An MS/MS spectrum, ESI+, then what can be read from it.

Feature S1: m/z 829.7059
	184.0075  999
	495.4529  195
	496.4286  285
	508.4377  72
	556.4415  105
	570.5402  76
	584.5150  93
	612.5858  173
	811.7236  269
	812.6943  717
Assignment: Best ion formula, uncertain: C52H94NO6+. What was isolated is the M+1 isotope of that ion. RT 67.6 min.

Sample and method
Source: Mus musculus
Method: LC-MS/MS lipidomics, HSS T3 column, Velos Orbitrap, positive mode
Material: lung
Strain: C57BL/6J
Dataset: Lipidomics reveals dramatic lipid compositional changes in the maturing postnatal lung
